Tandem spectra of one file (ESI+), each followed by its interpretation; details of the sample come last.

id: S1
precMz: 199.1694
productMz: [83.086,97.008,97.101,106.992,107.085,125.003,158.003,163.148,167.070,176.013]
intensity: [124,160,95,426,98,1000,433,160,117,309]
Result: Composition C12H23O2+; not identified further. This ion alone may not settle the call. Some main peaks are unassigned, so the spectrum may be mixed. tR 6.8 min.

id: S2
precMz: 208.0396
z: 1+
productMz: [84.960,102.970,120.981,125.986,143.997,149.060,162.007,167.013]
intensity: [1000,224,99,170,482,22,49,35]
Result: Reads as calcium adduct ion (CaC7H10N3O2+). Estimated probability 0.80. tR 6.9 min.

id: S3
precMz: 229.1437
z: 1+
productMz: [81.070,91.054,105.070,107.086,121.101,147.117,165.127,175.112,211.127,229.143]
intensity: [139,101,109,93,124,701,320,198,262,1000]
ion: ["C6H9+ (C6H12O4 lost)","C7H7+ (C5H14O4 lost)","C8H9+ (C4H12O4 lost)","C8H11+ (C4H10O4 lost)","C9H13+ (C3H8O4 lost)","C11H15+ (CH6O4 lost)","C11H17O+ (CH2O2 + H2O lost)","C12H15O+ (3 H2O lost)",null,"C12H21O4+ precursor"]
Result: Tentatively the lipid FA 12:2;O2 (C12H20O4, [M+H]+). Estimated probability 0.59. tR 7.0 min.

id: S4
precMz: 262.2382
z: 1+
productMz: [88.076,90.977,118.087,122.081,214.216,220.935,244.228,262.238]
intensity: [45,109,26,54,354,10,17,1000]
ion: ["C4H10NO+ (C10H22O2 lost)",null,"C5H12NO2+ (C9H20O lost)","C4H12NO3+ (C10H20 lost)","C13H28NO+ (CH4O2 lost)",null,null,"C14H32NO3+ precursor"]
Result: Ion formula probably C14H32NO3+. Estimated probability 0.69. tR 7.4 min.
Ranked candidates for C14H32NO3 [M]+: CCCCCCCCCC[N+](O)(CCO)CCO (in silico) (0.14); something else (0.86)

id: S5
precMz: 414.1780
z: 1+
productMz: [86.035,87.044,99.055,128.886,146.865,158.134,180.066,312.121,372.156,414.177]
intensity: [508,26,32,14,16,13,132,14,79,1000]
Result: Ranked ion formulas (unconfirmed): C20H24N5O5+, score 0.17. Small ions: 99.055 C4H7N2O+, 87.044 C4H7O2+. tR 7.6 min.

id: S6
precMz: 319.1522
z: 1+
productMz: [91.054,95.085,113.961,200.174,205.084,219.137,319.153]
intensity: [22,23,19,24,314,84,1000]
ion: ["C7H7+","C7H11+",null,null,"C10H14NaO3+ (C6H10O2 lost)",null,"C16H24NaO5+ precursor"]
Result: Ion formula probably C16H24NaO5+. This ion alone may not settle the call. Estimated probability 0.57. tR 7.9 min.

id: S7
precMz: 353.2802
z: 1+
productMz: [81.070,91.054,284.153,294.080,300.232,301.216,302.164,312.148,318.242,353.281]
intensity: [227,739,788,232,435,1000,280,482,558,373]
ion: ["C6H9+","C7H7+",null,null,"C20H30NO+ (2 H2O + NH3 lost)",null,null,null,"C20H32NO2+ (H2O + NH3 lost)","C20H37N2O3+ precursor"]
Result: Ion formula probably C20H37N2O3+. Estimated probability 0.60. tR 8.2 min.

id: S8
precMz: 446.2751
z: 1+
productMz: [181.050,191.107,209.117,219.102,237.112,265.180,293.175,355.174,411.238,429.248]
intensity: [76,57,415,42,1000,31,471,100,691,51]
ion: ["C9H9O4+","C12H15O2+","C12H17O3+","C13H15O3+","C13H17O4+",null,null,null,"C22H35O7+ (H2O + NH3 lost)","C22H37O8+ (NH3 lost)"]
Result: Ion C22H40NO8+, likely [M+NH4]+ of C22H36O8; structure open. Estimated probability 0.81. tR 8.2 min.

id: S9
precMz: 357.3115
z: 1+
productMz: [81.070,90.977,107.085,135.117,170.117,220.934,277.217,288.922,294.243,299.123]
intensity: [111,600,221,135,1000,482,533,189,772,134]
ion: ["C6H9+",null,"C8H11+","C10H15+","C9H16NO2+ (C11H25NO lost)",null,null,null,"C18H32NO2+ (C2H9NO lost)",null]
Result: Ion formula probably C20H41N2O3+. This spectrum alone may not be enough to confirm it. Estimated probability 0.54. tR 8.5 min.

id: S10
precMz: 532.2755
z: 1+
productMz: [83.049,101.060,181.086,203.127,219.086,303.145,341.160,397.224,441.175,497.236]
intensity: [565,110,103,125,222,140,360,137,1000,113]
ion: ["C5H7O+","C5H9O2+","C10H13O3+","C10H19O4+","C9H15O6+",null,"C17H25O7+ (C8H17NO4 lost)","C24H31NO4+•",null,null]
Result: Ion formula probably C25H42NO11+. Estimated probability 0.51. tR 9.2 min.

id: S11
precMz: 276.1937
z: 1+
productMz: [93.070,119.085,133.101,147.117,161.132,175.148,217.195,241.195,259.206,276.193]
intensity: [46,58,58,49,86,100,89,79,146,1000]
ion: ["C7H9+ (C8H18NNaO2 lost)","C9H11+ (C6H16NNaO2 lost)","C10H13+ (C5H14NNaO2 lost)","C11H15+ (C4H12NNaO2 lost)","C12H17+ (C3H10NNaO2 lost)","C13H19+ (C2H8NNaO2 lost)",null,null,null,"C15H27NNaO2+ precursor"]
Result: Composition C15H27NNaO2+; not identified further. This ion alone may not settle the call. Estimated probability 0.98. tR 9.3 min.

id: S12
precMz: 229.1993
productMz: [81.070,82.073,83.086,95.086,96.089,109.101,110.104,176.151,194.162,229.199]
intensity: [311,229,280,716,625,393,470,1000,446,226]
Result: Composition C13H26NO2+; not identified further. The selected precursor is its M+1 isotope peak. tR 9.4 min.

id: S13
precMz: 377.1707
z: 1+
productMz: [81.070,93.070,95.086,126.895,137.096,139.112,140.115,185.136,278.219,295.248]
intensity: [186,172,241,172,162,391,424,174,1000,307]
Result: Small ions: 139.112 C9H15O+, 137.096 C9H13O+, 95.086 C7H11+, 93.070 C7H9+, 81.070 C6H9+. tR 9.5 min.

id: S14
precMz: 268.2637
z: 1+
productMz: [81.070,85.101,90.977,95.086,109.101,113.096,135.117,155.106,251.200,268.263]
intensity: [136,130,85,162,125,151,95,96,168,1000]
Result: Small ions: 113.096 C7H13O+, 109.101 C8H13+, 95.086 C7H11+, 85.101 C6H13+, 81.070 C6H9+. tR 9.6 min.

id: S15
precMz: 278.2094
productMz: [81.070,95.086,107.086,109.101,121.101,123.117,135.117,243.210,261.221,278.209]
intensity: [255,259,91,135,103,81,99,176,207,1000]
ion: ["C6H9+ (C9H20NNaO2 lost)","C7H11+ (C8H18NNaO2 lost)","C8H11+ (C7H18NNaO2 lost)","C8H13+ (C7H16NNaO2 lost)","C9H13+ (C6H16NNaO2 lost)","C9H15+ (C6H14NNaO2 lost)","C10H15+ (C5H14NNaO2 lost)",null,null,"C15H29NNaO2+ precursor"]
Result: Ion formula probably C15H29NNaO2+. This ion alone may not settle the call. Estimated probability 0.85. tR 9.7 min.

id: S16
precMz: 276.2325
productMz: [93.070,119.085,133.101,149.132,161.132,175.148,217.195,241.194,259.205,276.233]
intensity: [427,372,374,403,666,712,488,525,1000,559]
ion: ["C7H9+ (C11H21NO lost)","C9H11+ (C9H19NO lost)","C10H13+ (C8H17NO lost)","C11H17+ (C7H13NO lost)","C12H17+ (C6H13NO lost)","C13H19+ (C5H11NO lost)","C16H25+ (C2H5NO lost)","C18H25+ (H2O + NH3 lost)","C18H27O+ (NH3 lost)","C18H30NO+ precursor"]
Result: Tentatively the lipid FA 18:4 amide (C18H29NO, [M+H]+). Estimated probability 0.55. tR 9.8 min.

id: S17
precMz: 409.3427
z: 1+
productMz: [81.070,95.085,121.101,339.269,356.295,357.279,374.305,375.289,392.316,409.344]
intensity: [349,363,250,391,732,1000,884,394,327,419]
ion: ["C6H9+","C7H11+","C9H13+",null,"C24H38NO+ (2 H2O + NH3 lost)",null,"C24H40NO2+ (H2O + NH3 lost)",null,"C24H42NO3+ (NH3 lost)","C24H45N2O3+ precursor"]
Result: Ion formula probably C24H45N2O3+. Estimated probability 0.81. tR 9.9 min.

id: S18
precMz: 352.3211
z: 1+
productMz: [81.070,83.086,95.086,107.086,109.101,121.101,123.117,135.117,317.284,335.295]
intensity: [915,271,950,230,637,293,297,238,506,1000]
ion: ["C6H9+","C6H11+","C7H11+","C8H11+","C8H13+","C9H13+","C9H15+","C10H15+","C22H37O+ (H2O + NH3 lost)","C22H39O2+ (NH3 lost)"]
Result: Tentatively the lipid FA 22:3 (C22H38O2, [M+NH4]+). Estimated probability 0.54. tR 9.9 min.

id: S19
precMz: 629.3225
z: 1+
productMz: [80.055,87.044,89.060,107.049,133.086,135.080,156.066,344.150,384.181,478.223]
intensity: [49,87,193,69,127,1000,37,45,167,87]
ion: [null,"C4H7O2+",null,"C7H7O+",null,"C9H11O+",null,"C19H22NO5+","C22H26NO5+","C28H32NO6+ (C9H13NO lost)"]
Result: Ion formula probably C37H45N2O7+. Estimated probability 0.81. tR 9.9 min.

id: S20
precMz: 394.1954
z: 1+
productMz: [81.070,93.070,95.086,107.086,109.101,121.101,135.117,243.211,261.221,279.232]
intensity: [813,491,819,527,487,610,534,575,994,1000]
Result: Small ions: 135.117 C10H15+, 121.101 C9H13+, 109.101 C8H13+, 107.086 C8H11+, 95.086 C7H11+, 93.070 C7H9+, 81.070 C6H9+. tR 10.0 min.

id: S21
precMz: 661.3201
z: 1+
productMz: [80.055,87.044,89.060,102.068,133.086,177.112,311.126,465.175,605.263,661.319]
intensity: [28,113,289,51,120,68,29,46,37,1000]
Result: Ranked ion formulas (unconfirmed): C33H50NaO12+, score 0.52. The first would be C33H50O12 as [M+Na]+. If C33H50NaO12+: main product ions: 465.175 C23H29O10+, 311.126 C17H20NaO4+, 177.112 C8H17O4+, 133.086 C6H13O3+, 89.060 C4H9O2+, 87.044 C4H7O2+. tR 10.0 min.

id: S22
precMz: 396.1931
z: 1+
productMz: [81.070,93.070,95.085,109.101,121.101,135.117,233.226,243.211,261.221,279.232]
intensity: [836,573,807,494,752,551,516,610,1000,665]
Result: Small ions: 135.117 C10H15+, 121.101 C9H13+, 109.101 C8H13+, 95.085 C7H11+, 93.070 C7H9+, 81.070 C6H9+. tR 10.1 min.

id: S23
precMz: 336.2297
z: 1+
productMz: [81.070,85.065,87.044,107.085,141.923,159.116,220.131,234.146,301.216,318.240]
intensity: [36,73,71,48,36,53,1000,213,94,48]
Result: Small ions: 159.116 C12H15+, 87.044 C4H7O2+, 85.065 C5H9O+. tR 10.2 min.

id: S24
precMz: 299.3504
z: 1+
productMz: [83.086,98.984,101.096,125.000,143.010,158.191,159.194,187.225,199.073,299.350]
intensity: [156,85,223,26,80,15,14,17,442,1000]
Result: Ion formula probably C20H44N+. The selected precursor is its M+1 isotope peak. tR 10.4 min.

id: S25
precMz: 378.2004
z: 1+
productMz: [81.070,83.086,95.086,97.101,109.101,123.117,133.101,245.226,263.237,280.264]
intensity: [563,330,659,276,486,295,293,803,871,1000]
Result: Small ions: 133.101 C10H13+, 123.117 C9H15+, 109.101 C8H13+, 97.101 C7H13+, 95.086 C7H11+, 83.086 C6H11+, 81.070 C6H9+. tR 10.5 min.

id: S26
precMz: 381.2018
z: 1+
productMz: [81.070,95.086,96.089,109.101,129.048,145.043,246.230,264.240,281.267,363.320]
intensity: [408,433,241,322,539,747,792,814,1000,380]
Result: Small ions: 109.101 C8H13+, 95.086 C7H11+, 81.070 C6H9+. tR 10.5 min.

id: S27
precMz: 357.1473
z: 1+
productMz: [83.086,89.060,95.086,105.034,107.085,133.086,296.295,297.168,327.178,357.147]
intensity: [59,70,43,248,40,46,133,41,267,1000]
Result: Small ions: 133.086 C6H13O3+, 107.085 C8H11+, 95.086 C7H11+, 89.060 C4H9O2+, 83.086 C6H11+. tR 10.5 min.

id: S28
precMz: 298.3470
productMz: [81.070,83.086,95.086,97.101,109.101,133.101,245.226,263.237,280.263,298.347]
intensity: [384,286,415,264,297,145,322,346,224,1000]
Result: Ion formula probably C20H44N+. A better scan would help confirm this. tR 10.6 min.

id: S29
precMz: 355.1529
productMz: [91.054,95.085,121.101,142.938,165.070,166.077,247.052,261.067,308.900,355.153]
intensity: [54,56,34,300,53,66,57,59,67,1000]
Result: Small ions: 121.101 C9H13+, 95.085 C7H11+, 91.054 C7H7+. tR 10.6 min.

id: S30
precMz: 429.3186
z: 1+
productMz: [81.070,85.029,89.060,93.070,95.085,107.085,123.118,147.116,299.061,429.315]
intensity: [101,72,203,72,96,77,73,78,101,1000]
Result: Small ions: 147.116 C11H15+, 107.085 C8H11+, 95.085 C7H11+, 93.070 C7H9+, 89.060 C4H9O2+, 85.029 C4H5O2+, 81.070 C6H9+. tR 10.9 min.

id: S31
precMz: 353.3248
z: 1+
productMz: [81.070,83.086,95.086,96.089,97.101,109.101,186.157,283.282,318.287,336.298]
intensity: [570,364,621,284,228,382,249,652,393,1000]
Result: Precursor loses NH3 to 336.298, H2O + NH3 to 318.287. Small ions: 109.101 C8H13+, 97.101 C7H13+, 95.086 C7H11+, 83.086 C6H11+, 81.070 C6H9+. tR 11.2 min.

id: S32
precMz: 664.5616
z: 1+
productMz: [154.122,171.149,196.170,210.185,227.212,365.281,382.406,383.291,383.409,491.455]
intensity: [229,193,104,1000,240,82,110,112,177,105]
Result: Small ions: 171.149 C9H19N2O+, 154.122 C9H16NO+. tR 11.2 min.

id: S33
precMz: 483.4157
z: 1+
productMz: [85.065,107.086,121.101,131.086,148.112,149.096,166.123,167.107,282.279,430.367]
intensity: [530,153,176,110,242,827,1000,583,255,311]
ion: ["C5H9O+","C8H11+","C9H13+","C10H11+","C10H14N+","C10H13O+","C10H16NO+","C10H15O2+","C18H36NO+","C28H48NO2+ (2 H2O + NH3 lost)"]
Result: Ion C28H55N2O4+, likely [M+NH4]+ of C28H51NO4; structure open. Estimated probability 0.79. tR 11.3 min.

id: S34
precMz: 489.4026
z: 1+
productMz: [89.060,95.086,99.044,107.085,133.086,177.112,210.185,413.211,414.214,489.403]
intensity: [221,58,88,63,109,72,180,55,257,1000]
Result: Small ions: 133.086 C6H13O3+, 107.085 C8H11+, 99.044 C5H7O2+, 95.086 C7H11+, 89.060 C4H9O2+. tR 11.3 min.

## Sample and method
Acquired on: Q Exactive
Sample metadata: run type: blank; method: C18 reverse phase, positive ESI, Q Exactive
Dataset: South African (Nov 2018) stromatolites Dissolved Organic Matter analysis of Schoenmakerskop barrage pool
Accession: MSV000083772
